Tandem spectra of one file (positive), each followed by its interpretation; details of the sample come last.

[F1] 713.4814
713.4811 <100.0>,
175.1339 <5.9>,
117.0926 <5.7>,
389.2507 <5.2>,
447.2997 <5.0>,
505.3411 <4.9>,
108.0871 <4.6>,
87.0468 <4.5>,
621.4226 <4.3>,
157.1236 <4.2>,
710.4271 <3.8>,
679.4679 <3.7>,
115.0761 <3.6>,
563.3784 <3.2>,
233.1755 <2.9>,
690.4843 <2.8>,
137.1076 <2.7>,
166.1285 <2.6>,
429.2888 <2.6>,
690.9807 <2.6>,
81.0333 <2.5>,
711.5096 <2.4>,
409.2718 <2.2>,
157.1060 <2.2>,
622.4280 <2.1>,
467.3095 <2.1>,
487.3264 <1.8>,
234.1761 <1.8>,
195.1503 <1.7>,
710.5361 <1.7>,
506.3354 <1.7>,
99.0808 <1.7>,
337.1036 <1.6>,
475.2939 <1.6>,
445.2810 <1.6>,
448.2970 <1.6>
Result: Small ions: 137.1076 C8H13N2+, 99.0808 C6H11O+, 81.0333 C5H5O+. No confident formula. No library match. tR 564 s.

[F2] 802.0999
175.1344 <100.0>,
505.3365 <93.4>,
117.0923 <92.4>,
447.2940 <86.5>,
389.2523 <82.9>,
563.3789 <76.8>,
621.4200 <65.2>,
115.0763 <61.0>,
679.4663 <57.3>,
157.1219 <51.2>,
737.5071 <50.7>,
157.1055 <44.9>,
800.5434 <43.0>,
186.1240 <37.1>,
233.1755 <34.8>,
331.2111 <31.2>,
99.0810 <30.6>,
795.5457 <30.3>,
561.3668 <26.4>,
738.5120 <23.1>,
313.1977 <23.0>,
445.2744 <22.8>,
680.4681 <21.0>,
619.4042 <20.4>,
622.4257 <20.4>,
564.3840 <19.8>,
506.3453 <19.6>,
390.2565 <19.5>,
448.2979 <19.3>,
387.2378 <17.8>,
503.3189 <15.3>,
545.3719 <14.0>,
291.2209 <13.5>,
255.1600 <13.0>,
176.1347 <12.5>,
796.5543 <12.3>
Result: Small ions: 157.1219 C9H17O2+, 99.0810 C6H11O+. No confident formula. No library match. tR 590 s.

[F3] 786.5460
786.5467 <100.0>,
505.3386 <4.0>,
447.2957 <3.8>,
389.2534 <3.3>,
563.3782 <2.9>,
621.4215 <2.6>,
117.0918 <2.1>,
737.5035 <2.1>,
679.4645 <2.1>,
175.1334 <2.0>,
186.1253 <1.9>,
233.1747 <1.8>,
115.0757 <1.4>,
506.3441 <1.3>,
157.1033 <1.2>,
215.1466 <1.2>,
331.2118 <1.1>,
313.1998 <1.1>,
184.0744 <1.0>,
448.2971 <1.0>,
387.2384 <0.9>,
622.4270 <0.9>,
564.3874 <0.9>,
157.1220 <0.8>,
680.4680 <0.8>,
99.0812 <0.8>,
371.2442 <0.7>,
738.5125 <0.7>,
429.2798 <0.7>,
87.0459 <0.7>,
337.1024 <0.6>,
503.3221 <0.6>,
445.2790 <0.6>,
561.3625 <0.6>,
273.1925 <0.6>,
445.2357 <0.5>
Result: Small ions: 157.1220 C9H17O2+, 115.0757 C6H11O2+. No confident formula. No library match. tR 580 s.

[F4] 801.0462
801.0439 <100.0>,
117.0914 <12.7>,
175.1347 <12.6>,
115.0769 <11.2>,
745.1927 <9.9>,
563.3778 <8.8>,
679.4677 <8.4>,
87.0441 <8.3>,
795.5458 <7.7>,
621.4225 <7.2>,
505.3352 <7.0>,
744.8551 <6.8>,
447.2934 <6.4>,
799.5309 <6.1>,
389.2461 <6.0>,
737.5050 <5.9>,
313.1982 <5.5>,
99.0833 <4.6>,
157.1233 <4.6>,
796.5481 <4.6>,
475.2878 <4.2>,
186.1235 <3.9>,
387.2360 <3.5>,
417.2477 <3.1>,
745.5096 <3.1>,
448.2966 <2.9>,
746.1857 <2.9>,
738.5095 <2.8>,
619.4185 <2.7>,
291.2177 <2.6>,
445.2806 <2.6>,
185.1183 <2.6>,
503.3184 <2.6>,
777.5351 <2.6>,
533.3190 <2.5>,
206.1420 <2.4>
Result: Small ions: 117.0914 C6H13O2+, 87.0441 C4H7O2+. No confident formula. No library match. tR 596 s.

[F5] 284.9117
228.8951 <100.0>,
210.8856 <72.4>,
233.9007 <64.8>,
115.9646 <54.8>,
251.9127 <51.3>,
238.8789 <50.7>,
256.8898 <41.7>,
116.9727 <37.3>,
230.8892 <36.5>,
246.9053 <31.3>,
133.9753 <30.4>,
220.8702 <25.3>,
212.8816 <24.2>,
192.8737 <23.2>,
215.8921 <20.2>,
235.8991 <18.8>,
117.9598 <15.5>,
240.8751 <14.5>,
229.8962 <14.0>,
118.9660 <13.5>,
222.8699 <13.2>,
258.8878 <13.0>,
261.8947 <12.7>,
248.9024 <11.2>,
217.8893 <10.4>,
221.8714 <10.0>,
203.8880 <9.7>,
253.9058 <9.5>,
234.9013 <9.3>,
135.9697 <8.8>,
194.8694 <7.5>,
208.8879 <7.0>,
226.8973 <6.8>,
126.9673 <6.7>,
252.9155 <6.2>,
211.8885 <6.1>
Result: Reads as inorganic or metal-containing ion. Estimated probability 0.80. tR 647 s.

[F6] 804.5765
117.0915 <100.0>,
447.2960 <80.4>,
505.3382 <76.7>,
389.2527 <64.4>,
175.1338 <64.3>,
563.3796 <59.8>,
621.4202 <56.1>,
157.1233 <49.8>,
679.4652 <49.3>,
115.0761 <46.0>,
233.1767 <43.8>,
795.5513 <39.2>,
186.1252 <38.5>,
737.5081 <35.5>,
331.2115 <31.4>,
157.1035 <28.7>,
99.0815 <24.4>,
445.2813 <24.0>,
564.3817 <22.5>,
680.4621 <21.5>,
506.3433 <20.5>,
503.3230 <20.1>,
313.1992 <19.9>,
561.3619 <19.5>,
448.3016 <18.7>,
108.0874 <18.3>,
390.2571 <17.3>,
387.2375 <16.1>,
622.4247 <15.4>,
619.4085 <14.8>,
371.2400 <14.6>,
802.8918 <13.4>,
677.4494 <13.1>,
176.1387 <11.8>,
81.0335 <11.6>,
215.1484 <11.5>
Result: Small ions: 117.0915 C6H13O2+, 81.0335 C5H5O+. No confident formula. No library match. tR 590 s.

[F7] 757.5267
757.5258 <100.0> "precursor",
447.2971 <4.7>,
621.4278 <3.5> "C36H62O6P+ loss of C6H13N2Na",
505.3387 <3.3>,
117.0913 <2.8> "C6H13O2+",
389.2560 <2.7>,
563.3831 <2.3>,
175.1350 <2.1>,
157.1067 <1.9>,
157.1217 <1.8> "C9H17O2+",
233.1759 <1.7> "C15H23NO+•",
737.5121 <1.6>,
445.2364 <1.6> "C23H37NNaO4P+•",
506.3452 <1.5>,
313.2053 <1.5>,
184.0724 <1.3>,
331.2128 <1.2>,
186.1253 <1.2> "C11H17NNa+",
679.4648 <1.2>,
337.1096 <1.0>,
680.4739 <1.0> "C40H68NNaO4P+ loss of C2H7NO2",
448.2977 <1.0>,
215.1489 <1.0>,
564.3824 <1.0> "C32H55NO5P+ loss of C10H20NNaO",
99.0821 <0.8>,
371.2450 <0.8>,
622.4213 <0.7>,
244.1636 <0.6>,
738.5134 <0.6>,
255.1562 <0.6>,
755.5456 <0.6>,
390.2612 <0.6>,
503.3330 <0.6>,
561.3735 <0.5>
Result: Tentative composition C42H75N2NaO6P+. Another ion of the same compound would help confirm this. Estimated probability 0.60. tR 564 s.

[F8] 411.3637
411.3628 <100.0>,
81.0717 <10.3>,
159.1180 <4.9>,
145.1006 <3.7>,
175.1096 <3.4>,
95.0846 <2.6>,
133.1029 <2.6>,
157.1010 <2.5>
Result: Small ions: 157.1010 C12H13+, 145.1006 C11H13+, 95.0846 C7H11+. No confident formula. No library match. tR 640 s.

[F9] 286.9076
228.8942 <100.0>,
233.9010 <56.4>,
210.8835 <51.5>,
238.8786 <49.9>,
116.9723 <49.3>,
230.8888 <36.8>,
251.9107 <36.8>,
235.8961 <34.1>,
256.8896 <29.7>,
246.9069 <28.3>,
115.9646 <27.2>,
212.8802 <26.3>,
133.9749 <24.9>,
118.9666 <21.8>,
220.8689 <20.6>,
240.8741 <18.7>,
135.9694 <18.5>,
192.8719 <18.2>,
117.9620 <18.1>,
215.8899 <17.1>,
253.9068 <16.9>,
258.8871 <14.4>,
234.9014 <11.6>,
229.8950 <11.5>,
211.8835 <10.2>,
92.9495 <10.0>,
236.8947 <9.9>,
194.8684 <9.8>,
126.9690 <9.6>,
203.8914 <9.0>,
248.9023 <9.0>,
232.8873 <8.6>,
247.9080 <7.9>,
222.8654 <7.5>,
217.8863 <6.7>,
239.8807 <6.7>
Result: Reads as inorganic or metal-containing ion. Estimated probability 0.80. tR 626 s.

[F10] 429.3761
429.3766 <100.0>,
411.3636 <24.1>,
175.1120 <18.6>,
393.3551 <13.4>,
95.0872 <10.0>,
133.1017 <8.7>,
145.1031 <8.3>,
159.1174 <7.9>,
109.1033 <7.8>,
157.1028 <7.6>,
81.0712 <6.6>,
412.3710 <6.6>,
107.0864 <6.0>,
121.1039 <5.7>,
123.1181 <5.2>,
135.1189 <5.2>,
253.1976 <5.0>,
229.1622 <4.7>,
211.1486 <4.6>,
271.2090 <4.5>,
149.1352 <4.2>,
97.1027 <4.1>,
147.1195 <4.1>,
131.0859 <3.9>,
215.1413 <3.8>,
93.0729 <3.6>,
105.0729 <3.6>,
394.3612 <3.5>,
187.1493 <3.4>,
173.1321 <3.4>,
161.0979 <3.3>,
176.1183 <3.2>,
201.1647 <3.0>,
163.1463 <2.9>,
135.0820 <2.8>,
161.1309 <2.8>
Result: Precursor loses 2 H2O to 393.3551. Small ions: 173.1321 C13H17+, 133.1017 C10H13+, 131.0859 C10H11+. No confident formula. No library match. tR 567 s.

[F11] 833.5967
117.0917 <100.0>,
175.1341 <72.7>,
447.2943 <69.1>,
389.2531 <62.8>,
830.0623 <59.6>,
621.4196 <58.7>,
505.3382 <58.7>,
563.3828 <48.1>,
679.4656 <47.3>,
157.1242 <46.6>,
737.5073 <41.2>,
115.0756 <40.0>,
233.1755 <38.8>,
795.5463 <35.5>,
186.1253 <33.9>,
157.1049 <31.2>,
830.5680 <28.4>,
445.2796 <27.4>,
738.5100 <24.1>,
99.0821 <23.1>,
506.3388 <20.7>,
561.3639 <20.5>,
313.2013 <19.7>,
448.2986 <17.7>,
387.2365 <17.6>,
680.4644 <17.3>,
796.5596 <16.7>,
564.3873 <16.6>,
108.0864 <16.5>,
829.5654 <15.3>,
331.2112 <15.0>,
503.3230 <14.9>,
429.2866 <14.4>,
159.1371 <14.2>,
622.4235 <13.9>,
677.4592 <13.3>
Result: Small ions: 115.0756 C6H11O2+. No confident formula. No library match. tR 603 s.

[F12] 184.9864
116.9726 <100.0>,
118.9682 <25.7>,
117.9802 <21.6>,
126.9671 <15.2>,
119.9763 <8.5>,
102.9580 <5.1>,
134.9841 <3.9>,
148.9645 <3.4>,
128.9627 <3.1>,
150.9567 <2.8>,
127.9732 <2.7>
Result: Reads as inorganic or metal-containing ion. Estimated probability 0.80. tR 651 s.

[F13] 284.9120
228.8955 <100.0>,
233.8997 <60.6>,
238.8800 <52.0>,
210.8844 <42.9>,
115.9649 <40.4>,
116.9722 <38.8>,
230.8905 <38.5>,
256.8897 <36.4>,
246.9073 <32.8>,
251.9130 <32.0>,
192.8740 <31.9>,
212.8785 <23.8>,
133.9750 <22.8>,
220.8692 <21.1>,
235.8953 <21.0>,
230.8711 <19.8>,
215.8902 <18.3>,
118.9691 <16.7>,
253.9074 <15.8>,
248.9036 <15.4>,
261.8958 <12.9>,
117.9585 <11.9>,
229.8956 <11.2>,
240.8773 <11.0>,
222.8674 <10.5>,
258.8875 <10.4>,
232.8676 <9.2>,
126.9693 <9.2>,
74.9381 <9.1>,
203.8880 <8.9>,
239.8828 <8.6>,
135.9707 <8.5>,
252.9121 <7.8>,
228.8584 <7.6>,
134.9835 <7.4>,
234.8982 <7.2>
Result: Reads as inorganic or metal-containing ion. Estimated probability 0.80. tR 611 s.

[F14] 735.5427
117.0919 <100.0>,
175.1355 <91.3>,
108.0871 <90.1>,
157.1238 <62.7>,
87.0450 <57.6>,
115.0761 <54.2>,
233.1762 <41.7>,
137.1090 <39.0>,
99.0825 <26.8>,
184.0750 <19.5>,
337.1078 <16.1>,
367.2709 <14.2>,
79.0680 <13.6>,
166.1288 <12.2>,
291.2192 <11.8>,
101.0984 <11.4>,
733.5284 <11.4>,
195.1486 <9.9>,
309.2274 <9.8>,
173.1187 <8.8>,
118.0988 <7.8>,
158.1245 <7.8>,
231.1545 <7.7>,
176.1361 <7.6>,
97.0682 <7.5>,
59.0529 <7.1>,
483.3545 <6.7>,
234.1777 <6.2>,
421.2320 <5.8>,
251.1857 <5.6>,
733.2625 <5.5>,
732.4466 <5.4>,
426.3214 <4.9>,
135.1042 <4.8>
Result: Tentative composition C42H76N2O6P+. A better scan would help confirm this. tR 566 s.

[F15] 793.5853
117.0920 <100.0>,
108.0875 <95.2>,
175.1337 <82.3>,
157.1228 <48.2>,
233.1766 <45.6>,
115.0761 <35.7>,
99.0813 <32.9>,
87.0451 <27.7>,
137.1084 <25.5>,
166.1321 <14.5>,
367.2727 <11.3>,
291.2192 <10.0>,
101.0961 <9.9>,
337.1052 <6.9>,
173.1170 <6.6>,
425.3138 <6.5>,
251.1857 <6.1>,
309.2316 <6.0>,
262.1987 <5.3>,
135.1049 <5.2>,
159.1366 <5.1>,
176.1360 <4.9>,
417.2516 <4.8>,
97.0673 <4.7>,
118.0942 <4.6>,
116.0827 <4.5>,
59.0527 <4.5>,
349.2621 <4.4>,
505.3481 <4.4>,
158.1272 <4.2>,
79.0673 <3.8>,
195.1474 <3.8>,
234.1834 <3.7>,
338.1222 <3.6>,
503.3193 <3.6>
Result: Small ions: 173.1170 C9H17O3+, 157.1228 C9H17O2+, 101.0961 C6H13O+. No confident formula. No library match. tR 591 s.

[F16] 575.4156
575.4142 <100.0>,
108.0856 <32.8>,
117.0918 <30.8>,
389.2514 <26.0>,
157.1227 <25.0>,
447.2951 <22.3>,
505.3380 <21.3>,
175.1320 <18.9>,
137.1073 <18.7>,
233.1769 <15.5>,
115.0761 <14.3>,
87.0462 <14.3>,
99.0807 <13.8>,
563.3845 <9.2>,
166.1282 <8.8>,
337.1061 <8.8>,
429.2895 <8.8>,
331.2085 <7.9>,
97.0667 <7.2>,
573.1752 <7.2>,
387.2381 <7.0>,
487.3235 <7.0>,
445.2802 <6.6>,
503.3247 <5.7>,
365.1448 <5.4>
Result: Small ions: 157.1227 C9H17O2+, 137.1073 C8H13N2+, 99.0807 C6H11O+. No confident formula. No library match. tR 614 s.

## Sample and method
Sample origin: Homo sapiens
Acquired on: maXis
Preparation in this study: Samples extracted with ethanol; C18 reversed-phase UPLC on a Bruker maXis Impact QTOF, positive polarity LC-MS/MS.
This injection: material: feces; method: C18 RP-UPLC maXis Impact positive mode; clinical group: healthy late preterm infant
MassIVE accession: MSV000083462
